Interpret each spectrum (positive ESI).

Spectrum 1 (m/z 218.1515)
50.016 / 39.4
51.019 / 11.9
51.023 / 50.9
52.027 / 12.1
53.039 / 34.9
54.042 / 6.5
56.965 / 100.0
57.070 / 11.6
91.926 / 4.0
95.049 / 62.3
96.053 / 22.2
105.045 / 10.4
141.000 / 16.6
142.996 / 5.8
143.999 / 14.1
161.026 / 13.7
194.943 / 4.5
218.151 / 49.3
The ion is C12H21NNaO+. This ion alone may not settle the call. Retention time: 319 s.

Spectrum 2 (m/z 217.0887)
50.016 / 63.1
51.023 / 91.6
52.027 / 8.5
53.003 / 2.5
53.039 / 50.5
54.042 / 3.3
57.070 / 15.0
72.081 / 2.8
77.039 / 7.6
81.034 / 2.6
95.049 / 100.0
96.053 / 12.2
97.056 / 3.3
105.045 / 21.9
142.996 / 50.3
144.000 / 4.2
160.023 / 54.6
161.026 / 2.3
Ranked ion formulas (unconfirmed): C10H17O3S+, score 0.22. By mass alone: 95.049 C6H7O+, 57.070 C4H9+, 53.039 C4H5+, 51.023 C4H3+. Retention time: 321 s.

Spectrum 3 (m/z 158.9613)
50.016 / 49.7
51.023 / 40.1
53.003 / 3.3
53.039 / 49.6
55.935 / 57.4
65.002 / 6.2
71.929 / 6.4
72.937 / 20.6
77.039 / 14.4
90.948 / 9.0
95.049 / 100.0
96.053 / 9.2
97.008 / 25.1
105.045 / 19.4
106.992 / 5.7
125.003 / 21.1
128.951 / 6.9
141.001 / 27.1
Likely iron adduct ion: FeC3H5NO3+. A better scan would help confirm this. Confidence 0.95. Retention time: 308 s.

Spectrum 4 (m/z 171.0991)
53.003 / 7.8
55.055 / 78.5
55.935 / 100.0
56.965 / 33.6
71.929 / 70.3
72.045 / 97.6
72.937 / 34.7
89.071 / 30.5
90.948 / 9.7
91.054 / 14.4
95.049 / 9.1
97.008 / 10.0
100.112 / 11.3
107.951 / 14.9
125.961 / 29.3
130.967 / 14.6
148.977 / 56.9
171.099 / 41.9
By mass alone: 95.049 C6H7O+. Retention time: 311 s.

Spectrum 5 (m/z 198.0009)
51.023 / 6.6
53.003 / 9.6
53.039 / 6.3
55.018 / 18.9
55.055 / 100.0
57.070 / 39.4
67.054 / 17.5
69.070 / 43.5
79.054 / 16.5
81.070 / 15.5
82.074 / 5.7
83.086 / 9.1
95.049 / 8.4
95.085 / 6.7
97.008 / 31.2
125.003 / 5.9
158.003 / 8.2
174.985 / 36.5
No confident match or formula. Retention time: 315 s.

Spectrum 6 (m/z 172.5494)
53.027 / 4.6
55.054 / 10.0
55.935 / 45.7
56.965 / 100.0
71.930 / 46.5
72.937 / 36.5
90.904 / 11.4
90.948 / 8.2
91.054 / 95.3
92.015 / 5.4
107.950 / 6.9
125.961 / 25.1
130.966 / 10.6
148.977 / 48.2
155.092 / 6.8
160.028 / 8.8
Likely inorganic or metal-containing ion. Confidence 0.80. Retention time: 312 s.

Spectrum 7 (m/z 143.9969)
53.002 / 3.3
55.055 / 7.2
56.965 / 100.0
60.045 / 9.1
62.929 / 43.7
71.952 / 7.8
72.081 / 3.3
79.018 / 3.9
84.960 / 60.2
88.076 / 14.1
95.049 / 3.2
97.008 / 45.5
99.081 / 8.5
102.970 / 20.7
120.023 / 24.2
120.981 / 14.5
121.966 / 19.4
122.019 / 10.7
Unknown. Retention time: 314 s.

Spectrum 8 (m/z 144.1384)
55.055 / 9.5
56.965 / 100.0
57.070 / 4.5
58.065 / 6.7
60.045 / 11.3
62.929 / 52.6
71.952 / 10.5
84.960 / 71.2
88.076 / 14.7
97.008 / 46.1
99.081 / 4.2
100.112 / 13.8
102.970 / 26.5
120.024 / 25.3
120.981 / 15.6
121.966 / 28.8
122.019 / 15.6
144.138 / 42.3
Likely formula C8H17NO ([M+H]+, ion C8H18NO+). Much of the strong signal is not assigned to this ion. Retention time: 320 s.

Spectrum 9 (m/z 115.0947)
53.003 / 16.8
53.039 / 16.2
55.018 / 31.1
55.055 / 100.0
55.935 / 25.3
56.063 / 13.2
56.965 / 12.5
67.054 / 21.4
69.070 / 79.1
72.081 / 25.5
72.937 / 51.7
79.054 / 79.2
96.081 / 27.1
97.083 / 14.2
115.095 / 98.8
Tentatively Caprolactam, OC1=NCCCCC1 (C6H11NO, [M+H]+). The selected precursor is its M+1 isotope peak. Confidence 0.67. Retention time: 313 s.

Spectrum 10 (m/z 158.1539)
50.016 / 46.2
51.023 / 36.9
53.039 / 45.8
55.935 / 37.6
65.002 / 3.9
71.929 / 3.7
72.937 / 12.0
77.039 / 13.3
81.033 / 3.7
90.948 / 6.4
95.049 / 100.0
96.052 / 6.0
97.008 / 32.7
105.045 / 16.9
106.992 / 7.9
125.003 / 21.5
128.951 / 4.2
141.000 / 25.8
Ion formula probably C9H20NO+. This spectrum alone may not be enough to confirm it. Much of the strong signal is not assigned to this ion. Retention time: 318 s.

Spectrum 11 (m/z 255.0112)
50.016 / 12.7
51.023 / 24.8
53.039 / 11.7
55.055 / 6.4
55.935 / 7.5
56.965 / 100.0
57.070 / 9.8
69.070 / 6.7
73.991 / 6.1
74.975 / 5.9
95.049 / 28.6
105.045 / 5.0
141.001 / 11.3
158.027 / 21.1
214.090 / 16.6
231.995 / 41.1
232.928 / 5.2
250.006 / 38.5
By mass alone: 53.039 C4H5+, 51.023 C4H3+. Retention time: 315 s.

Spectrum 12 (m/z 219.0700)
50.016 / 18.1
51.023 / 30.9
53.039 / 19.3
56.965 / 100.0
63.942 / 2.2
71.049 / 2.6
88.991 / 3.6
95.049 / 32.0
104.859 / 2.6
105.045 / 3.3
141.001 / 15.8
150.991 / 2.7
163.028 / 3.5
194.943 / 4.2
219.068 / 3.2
By mass alone: 95.049 C6H7O+, 53.039 C4H5+, 51.023 C4H3+. Retention time: 320 s.

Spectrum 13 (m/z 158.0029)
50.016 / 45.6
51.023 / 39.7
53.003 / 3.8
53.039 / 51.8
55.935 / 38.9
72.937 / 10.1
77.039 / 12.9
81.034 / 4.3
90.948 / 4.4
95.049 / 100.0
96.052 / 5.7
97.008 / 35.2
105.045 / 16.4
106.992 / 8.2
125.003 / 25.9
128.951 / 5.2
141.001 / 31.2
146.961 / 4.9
No annotation. Retention time: 318 s.

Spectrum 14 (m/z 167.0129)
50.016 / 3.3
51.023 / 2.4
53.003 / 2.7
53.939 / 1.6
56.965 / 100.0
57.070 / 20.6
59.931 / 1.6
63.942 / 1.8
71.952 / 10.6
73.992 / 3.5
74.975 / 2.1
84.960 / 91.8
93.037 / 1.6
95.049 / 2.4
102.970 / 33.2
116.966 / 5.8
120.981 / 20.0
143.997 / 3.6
Likely inorganic or metal-containing ion. Confidence 0.80. Retention time: 312 s.

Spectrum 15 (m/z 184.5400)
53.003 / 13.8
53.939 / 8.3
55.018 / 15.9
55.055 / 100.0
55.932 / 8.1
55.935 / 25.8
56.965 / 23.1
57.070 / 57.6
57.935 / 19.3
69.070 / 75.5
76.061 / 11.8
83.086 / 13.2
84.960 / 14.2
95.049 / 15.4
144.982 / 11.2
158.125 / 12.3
No confident match or formula. Retention time: 317 s.

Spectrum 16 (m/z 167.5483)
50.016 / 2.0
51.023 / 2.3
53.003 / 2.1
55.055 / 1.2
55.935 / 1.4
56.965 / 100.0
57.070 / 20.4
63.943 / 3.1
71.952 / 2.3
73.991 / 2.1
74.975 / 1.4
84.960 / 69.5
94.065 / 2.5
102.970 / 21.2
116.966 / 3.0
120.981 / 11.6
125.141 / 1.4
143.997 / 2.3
Likely inorganic or metal-containing ion. Confidence 0.80. Retention time: 314 s.

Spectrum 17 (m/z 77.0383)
50.016 / 50.3 [C4H2+•]
51.023 / 100.0 [C4H3+]
52.027 / 3.5
53.003 / 8.2
53.039 / 13.3
55.935 / 14.0
56.965 / 3.0
72.937 / 8.7
73.424 / 1.7
77.039 / 12.3 [precursor]
Ion formula probably C6H5+. Confidence 0.67. Retention time: 318 s.

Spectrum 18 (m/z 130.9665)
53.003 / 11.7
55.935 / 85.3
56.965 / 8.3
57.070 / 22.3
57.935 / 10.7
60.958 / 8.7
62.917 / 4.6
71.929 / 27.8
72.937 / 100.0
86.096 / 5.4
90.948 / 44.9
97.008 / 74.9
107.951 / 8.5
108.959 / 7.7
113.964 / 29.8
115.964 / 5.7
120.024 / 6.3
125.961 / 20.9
Likely inorganic or metal-containing ion. Confidence 0.80. Retention time: 310 s.

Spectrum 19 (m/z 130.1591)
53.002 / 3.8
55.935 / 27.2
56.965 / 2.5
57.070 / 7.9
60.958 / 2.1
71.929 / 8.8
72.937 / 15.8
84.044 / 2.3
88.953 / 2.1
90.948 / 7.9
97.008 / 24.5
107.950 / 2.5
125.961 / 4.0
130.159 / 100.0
Ion formula probably C8H20N+. A better scan would help confirm this. Retention time: 310 s.

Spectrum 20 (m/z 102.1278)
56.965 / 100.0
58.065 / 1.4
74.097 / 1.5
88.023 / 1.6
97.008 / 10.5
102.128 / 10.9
The ion is C6H16N+. A better scan would help confirm this. Much of the strong signal is not assigned to this ion. Retention time: 312 s.

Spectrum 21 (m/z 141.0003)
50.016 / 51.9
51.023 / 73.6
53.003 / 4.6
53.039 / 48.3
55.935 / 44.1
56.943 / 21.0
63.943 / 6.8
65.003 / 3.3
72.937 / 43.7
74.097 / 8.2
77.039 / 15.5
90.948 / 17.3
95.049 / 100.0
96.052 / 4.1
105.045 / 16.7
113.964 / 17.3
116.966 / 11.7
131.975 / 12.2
The ion is C6H5O2S+. Much of the strong signal is not assigned to this ion. Retention time: 313 s.

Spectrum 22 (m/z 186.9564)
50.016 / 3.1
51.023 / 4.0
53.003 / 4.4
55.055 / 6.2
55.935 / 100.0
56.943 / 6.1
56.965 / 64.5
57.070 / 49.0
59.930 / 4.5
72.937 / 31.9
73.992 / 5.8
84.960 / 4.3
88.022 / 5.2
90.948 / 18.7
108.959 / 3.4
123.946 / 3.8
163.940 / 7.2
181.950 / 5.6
Likely inorganic or metal-containing ion. Confidence 0.80. Retention time: 315 s.

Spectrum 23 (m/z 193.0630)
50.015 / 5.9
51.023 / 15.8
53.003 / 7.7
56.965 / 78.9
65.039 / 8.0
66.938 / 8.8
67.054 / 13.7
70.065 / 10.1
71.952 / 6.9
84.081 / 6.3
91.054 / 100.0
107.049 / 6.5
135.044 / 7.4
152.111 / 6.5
By mass alone: 91.054 C7H7+, 84.081 C5H10N+, 70.065 C4H8N+, 67.054 C5H7+, 65.039 C5H5+, 51.023 C4H3+. Retention time: 311 s.

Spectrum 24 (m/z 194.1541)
51.023 / 5.2 [C4H3+]
53.003 / 3.8 [C3HO+]
55.055 / 3.2 [C4H7+]
56.050 / 3.3 [C3H6N+]
67.054 / 6.5 [C5H7+]
69.070 / 3.0 [C5H9+]
70.065 / 4.3 [C4H8N+]
79.054 / 4.4 [C6H7+]
81.070 / 4.4 [C6H9+]
84.080 / 2.9 [C5H10N+]
91.922 / 2.9
93.070 / 3.7 [C7H9+]
95.049 / 4.1 [C6H7O+]
98.060 / 3.2 [C5H8NO+]
107.049 / 6.0 [C7H7O+]
135.044 / 5.6
135.927 / 3.0
194.154 / 100.0 [precursor]
Ion formula probably C12H20NO+. Confidence 0.75. Retention time: 321 s.

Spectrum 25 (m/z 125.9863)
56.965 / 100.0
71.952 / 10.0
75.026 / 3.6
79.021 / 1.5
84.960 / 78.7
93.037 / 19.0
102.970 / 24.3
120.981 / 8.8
Likely inorganic or metal-containing ion. Confidence 0.80. Retention time: 316 s.

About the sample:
Source: Homo sapiens
Instrument: Q Exactive
Study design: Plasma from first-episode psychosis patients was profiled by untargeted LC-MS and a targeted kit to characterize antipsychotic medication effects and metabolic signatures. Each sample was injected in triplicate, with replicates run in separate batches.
Clinical group: first episode psychosis
Material: plasma
Dataset: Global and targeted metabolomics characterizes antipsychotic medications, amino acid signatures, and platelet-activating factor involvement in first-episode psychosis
